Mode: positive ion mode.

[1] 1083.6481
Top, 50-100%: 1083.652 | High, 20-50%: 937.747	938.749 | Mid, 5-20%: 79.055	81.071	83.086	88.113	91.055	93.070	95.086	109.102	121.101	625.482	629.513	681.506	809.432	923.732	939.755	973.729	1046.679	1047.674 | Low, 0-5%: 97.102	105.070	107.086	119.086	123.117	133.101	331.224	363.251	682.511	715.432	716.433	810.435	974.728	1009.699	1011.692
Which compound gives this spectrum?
Mass differences fit HCl to 1047.674. Fragments with one fitting formula: 109.102 C8H13+, 95.086 C7H11+, 93.070 C7H9+, 91.055 C7H7+, 88.113 C5H14N+, 83.086 C6H11+, 81.071 C6H9+, 79.055 C6H7+. Retention 916 s.

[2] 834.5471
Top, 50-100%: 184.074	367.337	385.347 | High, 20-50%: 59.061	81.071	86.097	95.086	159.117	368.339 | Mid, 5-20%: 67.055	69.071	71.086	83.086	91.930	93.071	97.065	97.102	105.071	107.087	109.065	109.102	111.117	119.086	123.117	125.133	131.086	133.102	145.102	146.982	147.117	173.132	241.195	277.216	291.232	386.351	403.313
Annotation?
Fragments with one fitting formula: 133.102 C10H13+, 109.102 C8H13+, 95.086 C7H11+, 86.097 C5H12N+, 81.071 C6H9+, 69.071 C5H9+, 67.055 C5H7+, 59.061 C2H7N2+. Retention 916 s.

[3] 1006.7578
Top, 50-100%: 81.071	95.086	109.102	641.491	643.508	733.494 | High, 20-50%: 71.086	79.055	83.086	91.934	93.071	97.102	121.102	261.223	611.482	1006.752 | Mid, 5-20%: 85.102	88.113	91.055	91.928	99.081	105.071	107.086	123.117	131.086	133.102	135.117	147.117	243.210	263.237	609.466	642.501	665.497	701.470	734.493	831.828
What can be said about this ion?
Fragments with one fitting formula: 121.102 C9H13+, 109.102 C8H13+, 95.086 C7H11+, 93.071 C7H9+, 83.086 C6H11+, 81.071 C6H9+, 79.055 C6H7+, 71.086 C5H11+. Retention 917 s.

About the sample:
Source: Homo sapiens
MS platform: Q-Exactive
Preparation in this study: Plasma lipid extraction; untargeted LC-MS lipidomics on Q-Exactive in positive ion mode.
Material: plasma
Clinical group: early-stage lung cancer
Method: positive mode LC-MS, Q-Exactive
Study: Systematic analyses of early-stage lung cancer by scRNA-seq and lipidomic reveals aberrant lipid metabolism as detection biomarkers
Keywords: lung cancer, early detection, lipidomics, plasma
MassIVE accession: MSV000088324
